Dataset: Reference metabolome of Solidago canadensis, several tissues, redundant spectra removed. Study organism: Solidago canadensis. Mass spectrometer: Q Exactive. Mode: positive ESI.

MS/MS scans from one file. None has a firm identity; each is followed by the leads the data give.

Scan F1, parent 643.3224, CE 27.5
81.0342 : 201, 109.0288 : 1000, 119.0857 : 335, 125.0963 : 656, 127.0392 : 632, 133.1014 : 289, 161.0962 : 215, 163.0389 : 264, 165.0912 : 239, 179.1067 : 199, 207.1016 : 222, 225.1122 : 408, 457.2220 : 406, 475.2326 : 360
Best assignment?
By mass alone: 133.1014 C10H13+, 127.0392 C6H7O3+, 125.0963 C8H13O+, 119.0857 C9H11+, 109.0288 C6H5O2+, 81.0342 C5H5O+. Candidate ion formulas, none certain: C34H47N2O10+ (100% of fragment height).

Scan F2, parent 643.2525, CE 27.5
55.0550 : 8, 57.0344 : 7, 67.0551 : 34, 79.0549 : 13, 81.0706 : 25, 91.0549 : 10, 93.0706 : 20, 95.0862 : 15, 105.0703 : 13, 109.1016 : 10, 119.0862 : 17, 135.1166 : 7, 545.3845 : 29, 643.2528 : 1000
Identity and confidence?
By mass alone: 135.1166 C10H15+, 119.0862 C9H11+, 109.1016 C8H13+, 105.0703 C8H9+, 95.0862 C7H11+, 93.0706 C7H9+, 91.0549 C7H7+, 81.0706 C6H9+, 79.0549 C6H7+. Possible markers: 91.0549 (benzyl or tropylium).

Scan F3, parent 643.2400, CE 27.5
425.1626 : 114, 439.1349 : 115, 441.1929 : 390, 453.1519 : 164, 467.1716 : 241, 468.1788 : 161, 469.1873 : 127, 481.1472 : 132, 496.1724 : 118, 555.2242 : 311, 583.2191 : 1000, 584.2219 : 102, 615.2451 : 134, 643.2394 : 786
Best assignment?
Ion C34H35N4O9+, likely [M+H]+ of C34H34N4O9; structure open. Confidence 0.80.
Assigned peaks: 425.1626: C25H21N4O3+ | 439.1349: C31H19O3+ | 496.1724: C25H26N3O8+ | 555.2242: C31H31N4O6+ (C3H4O3 lost) | 583.2191: C32H31N4O7+ (C2H4O2 lost) | 615.2451: C33H35N4O8+ (CO lost) | 643.2394: precursor

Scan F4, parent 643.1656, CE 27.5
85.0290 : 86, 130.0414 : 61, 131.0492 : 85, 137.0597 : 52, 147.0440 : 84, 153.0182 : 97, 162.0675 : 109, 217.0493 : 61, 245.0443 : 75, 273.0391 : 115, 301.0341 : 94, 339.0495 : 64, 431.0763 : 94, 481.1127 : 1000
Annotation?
Tentatively COc1cc(C2Oc3cc(-c4oc5cc(O)cc(O)c5c(=O)c4OC4OC(CO)C(O)C(O)C4O)ccc3OC2CO)ccc1O or a related isomer (C31H30O15, [M+H]+). Confidence 0.51.
Assigned peaks: 85.0290: C4H5O2+ | 131.0492: C9H7O+ | 137.0597: C8H9O2+ | 147.0440: C9H7O2+ | 153.0182: C7H5O4+ | 162.0675: C10H10O2+• | 217.0493: C12H9O4+ | 245.0443: C13H9O5+ | 273.0391: C14H9O6+ | 301.0341: C15H9O7+ | 339.0495: C18H11O7+ | 431.0763: C24H15O8+ | 481.1127: C25H21O10+
Candidates for C31H30O15 [M+H]+, with the chance of each: COc1cc(C2Oc3cc(-c4oc5cc(O)cc(O)c5c(=O)c4OC4OC(CO)C(O)C(O)C4O)ccc3OC2CO)ccc1O (0.11) | COc1cc(C2Oc3cc(-c4oc5cc(O)cc(O)c5c(=O)c4O)ccc3OC2COC2OC(CO)C(O)C(O)C2O)ccc1O (in silico) (0.03) | something else (0.86)

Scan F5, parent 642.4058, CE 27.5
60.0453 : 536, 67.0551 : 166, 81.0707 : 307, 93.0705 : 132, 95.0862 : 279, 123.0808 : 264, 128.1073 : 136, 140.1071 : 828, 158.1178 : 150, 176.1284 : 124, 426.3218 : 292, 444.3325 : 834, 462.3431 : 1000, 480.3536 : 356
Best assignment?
Ion formula probably C30H60NO13+. Confidence 0.59.
Assigned peaks: 60.0453: C2H6NO+ | 67.0551: C5H7+ | 81.0707: C6H9+ | 93.0705: C7H9+ | 95.0862: C7H11+ | 123.0808: C8H11O+ | 128.1073: C7H14NO+ | 140.1071: C8H14NO+ | 158.1178: C8H16NO2+ | 176.1284: C8H18NO3+ | 444.3325: C24H46NO6+ | 462.3431: C24H48NO7+ | 480.3536: C24H50NO8+

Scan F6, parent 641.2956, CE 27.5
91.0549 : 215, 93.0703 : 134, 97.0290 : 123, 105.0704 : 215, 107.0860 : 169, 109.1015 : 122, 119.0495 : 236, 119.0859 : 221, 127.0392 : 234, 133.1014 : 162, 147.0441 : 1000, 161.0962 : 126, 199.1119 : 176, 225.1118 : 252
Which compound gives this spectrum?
Ion formula probably C35H45O11+. Confidence 0.86.
Assigned peaks: 91.0549: C7H7+ | 93.0703: C7H9+ | 97.0290: C5H5O2+ | 105.0704: C8H9+ | 107.0860: C8H11+ | 109.1015: C8H13+ | 119.0495: C8H7O+ | 119.0859: C9H11+ | 127.0392: C6H7O3+ | 133.1014: C10H13+ | 147.0441: C9H7O2+ | 161.0962: C11H13O+ | 199.1119: C14H15O+ | 225.1118: C12H17O4+

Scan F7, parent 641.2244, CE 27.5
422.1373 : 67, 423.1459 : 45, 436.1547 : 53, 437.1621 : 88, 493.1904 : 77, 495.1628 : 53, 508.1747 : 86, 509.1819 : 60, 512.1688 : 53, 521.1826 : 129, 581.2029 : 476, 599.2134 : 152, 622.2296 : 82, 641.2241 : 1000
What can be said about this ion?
Ion C34H33N4O9+, likely [M+H]+ of C34H32N4O9; structure open. Confidence 0.71.
Assigned peaks: 436.1547: C28H22NO4+ | 493.1904: C31H27NO5+• | 512.1688: C25H26N3O9+ | 581.2029: C32H29N4O7+ (C2H4O2 lost) | 599.2134: C32H31N4O8+ (C2H2O lost) | 641.2241: precursor

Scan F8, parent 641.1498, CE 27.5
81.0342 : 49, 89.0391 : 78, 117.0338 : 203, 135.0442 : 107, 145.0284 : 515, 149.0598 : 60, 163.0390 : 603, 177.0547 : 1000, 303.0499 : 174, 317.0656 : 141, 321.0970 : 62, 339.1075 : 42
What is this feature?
Tentatively Quercetin-3-O-(6"-feruloyl)-.beta.-galactopyranoside, COc1cc(C=CC(=O)OCC2OC(Oc3c(-c4ccc(O)c(O)c4)oc4cc(O)cc(O)c4c3=O)C(O)C(O)C2O)ccc1O or a related isomer (C31H28O15, [M+H]+). Confidence 0.52.
Assigned peaks: 81.0342: C5H5O+ | 89.0391: C7H5+ | 117.0338: C8H5O+ | 135.0442: C8H7O2+ | 145.0284: C9H5O2+ | 149.0598: C9H9O2+ | 163.0390: C9H7O3+ | 177.0547: C10H9O3+ | 303.0499: C15H11O7+ | 317.0656: C16H13O7+ | 321.0970: C16H17O7+ | 339.1075: C16H19O8+
Candidates for C31H28O15 [M+H]+, with the chance of each: Quercetin-3-O-(6"-feruloyl)-.beta.-galactopyranoside, COc1cc(C=CC(=O)OCC2OC(Oc3c(-c4ccc(O)c(O)c4)oc4cc(O)cc(O)c4c3=O)C(O)C(O)C2O)ccc1O (0.15) | something else (0.85)

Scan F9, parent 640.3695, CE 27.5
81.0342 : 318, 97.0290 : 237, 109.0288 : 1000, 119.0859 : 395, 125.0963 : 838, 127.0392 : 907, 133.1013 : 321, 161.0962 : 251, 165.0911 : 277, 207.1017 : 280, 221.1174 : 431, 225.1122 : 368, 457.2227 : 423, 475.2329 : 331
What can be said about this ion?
Ion formula probably C33H54NO11+. Confidence 0.63.
Assigned peaks: 81.0342: C5H5O+ | 97.0290: C5H5O2+ | 109.0288: C6H5O2+ | 119.0859: C9H11+ | 125.0963: C8H13O+ | 127.0392: C6H7O3+ | 133.1013: C10H13+ | 161.0962: C11H13O+ | 165.0911: C10H13O2+ | 207.1017: C12H15O3+ | 221.1174: C13H17O3+ | 225.1122: C12H17O4+
Candidates for C33H50O11 [M+NH4]+, with the chance of each: Cotylenin A, COCC1OC(OC2C3=C(C(C)C)CCC3(C)C=C3C(CCC3(O)COC)C(C)C2O)C(O)C2OC3OC12OC3(C)C1CO1 (0.38) | something else (0.62)

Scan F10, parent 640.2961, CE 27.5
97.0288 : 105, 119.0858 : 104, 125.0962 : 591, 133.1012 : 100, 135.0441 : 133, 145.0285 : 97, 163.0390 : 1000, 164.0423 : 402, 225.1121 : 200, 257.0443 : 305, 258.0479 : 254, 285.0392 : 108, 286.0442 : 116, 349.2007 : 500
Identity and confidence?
Ion formula probably C31H46NO13+. Confidence 0.61.
Assigned peaks: 97.0288: C5H5O2+ | 119.0858: C9H11+ | 125.0962: C8H13O+ | 133.1012: C10H13+ | 135.0441: C8H7O2+ | 145.0285: C9H5O2+ | 163.0390: C9H7O3+ | 225.1121: C12H17O4+ | 257.0443: C14H9O5+ | 285.0392: C15H9O6+ | 349.2007: C20H29O5+

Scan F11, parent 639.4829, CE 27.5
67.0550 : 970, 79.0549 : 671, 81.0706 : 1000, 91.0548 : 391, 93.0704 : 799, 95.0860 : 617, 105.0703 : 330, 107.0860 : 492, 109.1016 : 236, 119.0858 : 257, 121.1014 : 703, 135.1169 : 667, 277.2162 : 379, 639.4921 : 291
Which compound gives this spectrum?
Ion formula probably C37H67O8+. Confidence 0.53.
Assigned peaks: 67.0550: C5H7+ | 79.0549: C6H7+ | 81.0706: C6H9+ | 91.0548: C7H7+ | 93.0704: C7H9+ | 95.0860: C7H11+ | 105.0703: C8H9+ | 107.0860: C8H11+ | 109.1016: C8H13+ | 119.0858: C9H11+ | 121.1014: C9H13+ | 135.1169: C10H15+ | 277.2162: C18H29O2+ | 639.4921: precursor
Candidates for C37H66O8 [M+H]+, with the chance of each: Bullatalicin, CCCCCCCCCCC(O)C1CCC(C(O)CCC(O)C2CCC(CCCCCCCC(O)CC3=CC(C)OC3=O)O2)O1 (0.11) | something else (0.89)

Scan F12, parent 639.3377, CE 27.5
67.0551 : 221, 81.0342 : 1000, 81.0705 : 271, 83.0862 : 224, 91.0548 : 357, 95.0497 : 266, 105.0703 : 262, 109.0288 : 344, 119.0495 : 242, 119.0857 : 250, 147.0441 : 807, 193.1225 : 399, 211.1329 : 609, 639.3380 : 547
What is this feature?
Ion formula probably C33H51O12+. Confidence 0.81.
Assigned peaks: 67.0551: C5H7+ | 81.0342: C5H5O+ | 81.0705: C6H9+ | 83.0862: C6H11+ | 91.0548: C7H7+ | 95.0497: C6H7O+ | 105.0703: C8H9+ | 109.0288: C6H5O2+ | 119.0495: C8H7O+ | 119.0857: C9H11+ | 147.0441: C9H7O2+ | 193.1225: C12H17O2+ | 211.1329: C12H19O3+ | 639.3380: precursor

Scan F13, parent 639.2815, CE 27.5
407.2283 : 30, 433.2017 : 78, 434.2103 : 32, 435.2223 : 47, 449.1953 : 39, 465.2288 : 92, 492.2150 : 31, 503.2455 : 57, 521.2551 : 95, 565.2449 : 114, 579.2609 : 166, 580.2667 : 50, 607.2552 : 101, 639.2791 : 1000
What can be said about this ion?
Ion formula probably C36H39N4O7+. Confidence 0.63.
Assigned peaks: 407.2283: C20H31N4O5+ | 492.2150: C27H30N3O6+ | 565.2449: C33H33N4O5+ (C3H6O2 lost) | 579.2609: C34H35N4O5+ (C2H4O2 lost) | 607.2552: C35H35N4O6+ (CH4O lost) | 639.2791: precursor
Candidates for C36H38N4O7 [M+H]+, with the chance of each: CCC1=C(C)C2=NC1=CC1=NC3=C(C4=NC(=CC5=NC(=C2)C(C)=C5C)C(C)C4CCC(=O)OC)C(OC)(C(=O)OC)OC(=O)C3=C1C (in silico) (0.06) | C=CC1=C(C)C2=CC3=NC(=C(C)C3=CO)C=C3NC(=C(CC(=O)OC)C4=NC(=CC1=N2)C(C)=C4C(=O)OC)C(CCC(=O)OC)C3C (0.04) | something else (0.90)

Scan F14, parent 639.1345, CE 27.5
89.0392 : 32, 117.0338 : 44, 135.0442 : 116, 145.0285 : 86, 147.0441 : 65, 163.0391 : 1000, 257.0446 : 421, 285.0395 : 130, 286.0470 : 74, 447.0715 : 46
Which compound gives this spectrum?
Ion formula probably C31H27O15+. Confidence 0.73.
Assigned peaks: 117.0338: C8H5O+ | 135.0442: C8H7O2+ | 145.0285: C9H5O2+ | 147.0441: C9H7O2+ | 163.0391: C9H7O3+ | 257.0446: C14H9O5+ | 285.0395: C15H9O6+ | 447.0715: C24H15O9+

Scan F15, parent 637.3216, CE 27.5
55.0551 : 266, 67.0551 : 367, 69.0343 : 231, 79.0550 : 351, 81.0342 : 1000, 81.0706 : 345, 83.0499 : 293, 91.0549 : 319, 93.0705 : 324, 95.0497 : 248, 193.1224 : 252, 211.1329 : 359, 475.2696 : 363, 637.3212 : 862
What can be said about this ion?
Ion formula probably C33H49O12+. Confidence 0.56.
Assigned peaks: 55.0551: C4H7+ | 67.0551: C5H7+ | 69.0343: C4H5O+ | 79.0550: C6H7+ | 81.0342: C5H5O+ | 81.0706: C6H9+ | 83.0499: C5H7O+ | 91.0549: C7H7+ | 93.0705: C7H9+ | 95.0497: C6H7O+ | 193.1224: C12H17O2+ | 211.1329: C12H19O3+ | 475.2696: C27H39O7+ | 637.3212: precursor

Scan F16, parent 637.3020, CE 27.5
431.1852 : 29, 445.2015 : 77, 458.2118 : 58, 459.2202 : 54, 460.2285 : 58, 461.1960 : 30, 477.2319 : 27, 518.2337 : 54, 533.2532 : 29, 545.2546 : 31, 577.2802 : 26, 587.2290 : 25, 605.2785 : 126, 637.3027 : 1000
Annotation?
Ion C37H41N4O6+, likely [M+H]+ of C37H40N4O6; structure open. Confidence 0.88.
Assigned peaks: 431.1852: C27H27O5+ | 445.2015: C28H29O5+ | 458.2118: C32H28NO2+ | 460.2285: C32H30NO2+ | 461.1960: C28H29O6+ | 477.2319: C35H29N2+ | 518.2337: C34H32NO4+ | 533.2532: C30H35N3O6+• | 545.2546: C34H33N4O3+ (C3H8O3 lost) | 577.2802: C35H37N4O4+ (C2H4O2 lost) | 605.2785: C36H37N4O5+ (CH4O lost) | 637.3027: precursor
Candidates for C37H40N4O6 [M+H]+, with the chance of each: C=CC1=C(C)C2=CC3=NC(=C(CC(=O)OC)C4=NC(=CC5=NC(=CC1=N2)C(C)=C5CC)C(C)=C4C(=O)OC)C(CCC(=O)OC)C3C (0.17) | C=Cc1c2[nH]c(c1C)C=C1NC(=C3c4[nH]c(c(C)c4C(=O)C3C(=O)OC)C=c3[nH]c(c(C=O)c3CC)=C2)C(CCC(=O)OCC)C1C (0.09) | something else (0.74)

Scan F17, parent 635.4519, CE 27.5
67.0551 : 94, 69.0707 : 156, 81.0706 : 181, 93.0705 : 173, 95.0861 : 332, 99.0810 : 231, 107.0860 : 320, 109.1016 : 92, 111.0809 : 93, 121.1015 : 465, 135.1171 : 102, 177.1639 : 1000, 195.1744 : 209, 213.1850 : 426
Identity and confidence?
Candidate ion formulas, none certain: C37H63O8+ (88% of fragment height). If right, neutral C37H62O8, [M+H]+. Under C37H63O8+: fragments: 213.1850 C13H25O2+, 195.1744 C13H23O+, 177.1639 C13H21+, 135.1171 C10H15+, 121.1015 C9H13+, 111.0809 C7H11O+, 109.1016 C8H13+, 107.0860 C8H11+, 99.0810 C6H11O+, 95.0861 C7H11+, 93.0705 C7H9+, 81.0706 C6H9+, 69.0707 C5H9+, 67.0551 C5H7+. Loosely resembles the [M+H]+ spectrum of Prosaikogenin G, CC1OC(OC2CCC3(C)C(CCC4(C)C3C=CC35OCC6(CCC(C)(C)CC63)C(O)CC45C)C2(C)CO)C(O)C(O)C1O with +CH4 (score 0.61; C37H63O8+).

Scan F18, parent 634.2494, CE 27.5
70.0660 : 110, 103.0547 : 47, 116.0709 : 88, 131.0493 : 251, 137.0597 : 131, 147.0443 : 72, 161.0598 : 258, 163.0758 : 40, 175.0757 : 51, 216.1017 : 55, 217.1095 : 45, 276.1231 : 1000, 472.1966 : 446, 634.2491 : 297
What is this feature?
Neutral losses: C6H10O5 to 472.1966. Candidate ion formulas, none certain: C31H40NO13+ (95% of fragment height). Under C31H40NO13+: peaks explained: 472.1966 C25H30NO8+, 276.1231 C15H18NO4+, 216.1017 C13H14NO2+, 175.0757 C11H11O2+, 163.0758 C10H11O2+, 161.0598 C10H9O2+, 147.0443 C9H7O2+, 137.0597 C8H9O2+, 131.0493 C9H7O+, 103.0547 C8H7+.

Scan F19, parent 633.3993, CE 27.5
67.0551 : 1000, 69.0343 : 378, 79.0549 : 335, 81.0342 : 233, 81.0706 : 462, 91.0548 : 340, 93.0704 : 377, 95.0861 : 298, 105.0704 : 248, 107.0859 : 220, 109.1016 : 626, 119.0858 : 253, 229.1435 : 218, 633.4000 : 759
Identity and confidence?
By mass alone: 119.0858 C9H11+, 109.1016 C8H13+, 107.0859 C8H11+, 105.0704 C8H9+, 95.0861 C7H11+, 93.0704 C7H9+, 91.0548 C7H7+, 81.0706 C6H9+, 81.0342 C5H5O+, 79.0549 C6H7+. Possible markers: 91.0548 (benzyl or tropylium).

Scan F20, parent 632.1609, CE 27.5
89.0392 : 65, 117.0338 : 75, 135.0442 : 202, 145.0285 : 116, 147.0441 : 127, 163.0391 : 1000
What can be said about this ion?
Ion formula probably C29H30NO15+. Confidence 0.87.
Assigned peaks: 89.0392: C7H5+ | 117.0338: C8H5O+ | 135.0442: C8H7O2+ | 145.0285: C9H5O2+ | 147.0441: C9H7O2+ | 163.0391: C9H7O3+

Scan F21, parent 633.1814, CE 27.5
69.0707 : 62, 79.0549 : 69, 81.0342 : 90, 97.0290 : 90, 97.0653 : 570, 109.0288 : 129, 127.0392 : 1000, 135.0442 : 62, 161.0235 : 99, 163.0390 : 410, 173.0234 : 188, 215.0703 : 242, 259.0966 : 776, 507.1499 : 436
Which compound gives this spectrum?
Ion formula probably C30H33O15+. Confidence 0.59.
Assigned peaks: 69.0707: C5H9+ | 79.0549: C6H7+ | 81.0342: C5H5O+ | 97.0290: C5H5O2+ | 97.0653: C6H9O+ | 109.0288: C6H5O2+ | 127.0392: C6H7O3+ | 135.0442: C8H7O2+ | 161.0235: C9H5O3+ | 163.0390: C9H7O3+ | 215.0703: C13H11O3+ | 259.0966: C15H15O4+ | 507.1499: C24H27O12+

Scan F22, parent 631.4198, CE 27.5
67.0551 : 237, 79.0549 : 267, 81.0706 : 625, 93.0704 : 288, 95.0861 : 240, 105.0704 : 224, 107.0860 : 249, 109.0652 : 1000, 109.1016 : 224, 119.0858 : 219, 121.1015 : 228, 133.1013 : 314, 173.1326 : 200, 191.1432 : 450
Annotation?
Candidate ion formulas, none certain: C37H59O8+ (95% of fragment height). If right, neutral C37H58O8, [M+H]+. Under C37H59O8+: assigned ions: 191.1432 C13H19O+, 173.1326 C13H17+, 133.1013 C10H13+, 121.1015 C9H13+, 119.0858 C9H11+, 109.1016 C8H13+, 109.0652 C7H9O+, 107.0860 C8H11+, 105.0704 C8H9+, 95.0861 C7H11+, 93.0704 C7H9+, 81.0706 C6H9+, 79.0549 C6H7+, 67.0551 C5H7+.

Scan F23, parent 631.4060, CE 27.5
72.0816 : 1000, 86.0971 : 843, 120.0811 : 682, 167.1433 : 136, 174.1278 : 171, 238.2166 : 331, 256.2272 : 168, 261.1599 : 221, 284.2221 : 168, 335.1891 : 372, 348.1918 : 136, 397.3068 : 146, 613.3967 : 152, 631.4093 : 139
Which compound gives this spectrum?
Neutral losses: H2O to 613.3967. By mass alone: 174.1278 C12H16N+, 167.1433 C11H19O+, 120.0811 C8H10N+, 86.0971 C5H12N+. Possible markers: 120.0811 (phenylalanine immonium), 86.0971 (leucine or isoleucine immonium).

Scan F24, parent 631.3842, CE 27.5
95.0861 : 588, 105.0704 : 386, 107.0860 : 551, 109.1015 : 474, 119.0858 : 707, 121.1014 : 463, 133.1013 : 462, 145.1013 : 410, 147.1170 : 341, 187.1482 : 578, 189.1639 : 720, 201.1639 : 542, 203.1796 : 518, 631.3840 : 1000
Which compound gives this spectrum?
Tentatively CC1(C)CC(O)C2(C(=O)O)CCC3(C)C(=CCC4C5(C)CCC(OC6OC(C(=O)O)C(O)C(O)C6O)C(C)(C)C5CCC43C)C2C1 or a related isomer (C36H56O10, [M+H-H2O]+). Confidence 0.51.
Assigned peaks: 95.0861: C7H11+ | 105.0704: C8H9+ | 107.0860: C8H11+ | 109.1015: C8H13+ | 119.0858: C9H11+ | 121.1014: C9H13+ | 133.1013: C10H13+ | 145.1013: C11H13+ | 147.1170: C11H15+ | 187.1482: C14H19+ | 189.1639: C14H21+ | 201.1639: C15H21+ | 203.1796: C15H23+ | 631.3840: precursor

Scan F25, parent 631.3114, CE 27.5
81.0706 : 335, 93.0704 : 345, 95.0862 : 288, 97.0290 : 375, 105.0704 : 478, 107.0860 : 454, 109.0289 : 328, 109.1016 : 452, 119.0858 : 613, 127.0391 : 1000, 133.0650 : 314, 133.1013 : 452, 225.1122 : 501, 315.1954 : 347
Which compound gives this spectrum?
Ion formula probably C34H47O11+. Confidence 0.78.
Assigned peaks: 81.0706: C6H9+ | 93.0704: C7H9+ | 95.0862: C7H11+ | 97.0290: C5H5O2+ | 105.0704: C8H9+ | 107.0860: C8H11+ | 109.0289: C6H5O2+ | 109.1016: C8H13+ | 119.0858: C9H11+ | 127.0391: C6H7O3+ | 133.0650: C9H9O+ | 133.1013: C10H13+ | 225.1122: C12H17O4+ | 315.1954: C20H27O3+

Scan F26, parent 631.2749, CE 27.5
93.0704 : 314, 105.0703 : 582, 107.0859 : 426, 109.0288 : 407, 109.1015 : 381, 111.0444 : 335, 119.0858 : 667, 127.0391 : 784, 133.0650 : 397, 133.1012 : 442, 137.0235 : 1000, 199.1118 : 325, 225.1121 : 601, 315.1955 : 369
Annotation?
Candidate ion formulas, none certain: C33H43O12+ (100% of fragment height). If right, neutral C33H42O12, [M+H]+. Under C33H43O12+: fragment formulas: 315.1955 C20H27O3+, 225.1121 C12H17O4+, 199.1118 C14H15O+, 137.0235 C7H5O3+, 133.1012 C10H13+, 133.0650 C9H9O+, 127.0391 C6H7O3+, 119.0858 C9H11+, 111.0444 C6H7O2+, 109.1015 C8H13+, 109.0288 C6H5O2+, 107.0859 C8H11+, 105.0703 C8H9+, 93.0704 C7H9+.

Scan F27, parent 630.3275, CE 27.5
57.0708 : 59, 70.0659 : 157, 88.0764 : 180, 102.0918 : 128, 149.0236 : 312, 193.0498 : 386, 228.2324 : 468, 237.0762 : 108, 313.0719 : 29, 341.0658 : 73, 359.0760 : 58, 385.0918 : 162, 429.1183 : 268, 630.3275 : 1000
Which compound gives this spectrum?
Candidate ion formulas, none certain: C34H48NO10+ (83% of fragment height). Under C34H48NO10+: fragments: 429.1183 C22H21O9+, 385.0918 C20H17O8+, 359.0760 C18H15O8+, 341.0658 C18H13O7+, 313.0719 C17H13O6+, 237.0762 C12H13O5+, 228.2324 C14H30NO+, 193.0498 C10H9O4+, 149.0236 C8H5O3+, 57.0708 C4H9+.

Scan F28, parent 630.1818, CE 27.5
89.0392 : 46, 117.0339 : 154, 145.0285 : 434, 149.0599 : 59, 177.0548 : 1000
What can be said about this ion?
Ion formula probably C30H32NO14+. Confidence 0.75.
Assigned peaks: 89.0392: C7H5+ | 117.0339: C8H5O+ | 145.0285: C9H5O2+ | 149.0599: C9H9O2+ | 177.0548: C10H9O3+

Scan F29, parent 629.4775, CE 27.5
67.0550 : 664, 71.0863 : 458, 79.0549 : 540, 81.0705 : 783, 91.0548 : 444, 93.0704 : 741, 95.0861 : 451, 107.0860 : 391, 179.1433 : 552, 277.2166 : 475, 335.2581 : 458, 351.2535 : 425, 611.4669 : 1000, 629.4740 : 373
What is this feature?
Ion formula probably C39H65O6+.
Assigned peaks: 67.0550: C5H7+ | 71.0863: C5H11+ | 79.0549: C6H7+ | 81.0705: C6H9+ | 91.0548: C7H7+ | 93.0704: C7H9+ | 95.0861: C7H11+ | 107.0860: C8H11+ | 179.1433: C12H19O+ | 277.2166: C18H29O2+ | 335.2581: C21H35O3+ | 351.2535: C21H35O4+ | 611.4669: C39H63O5+ (H2O lost) | 629.4740: precursor
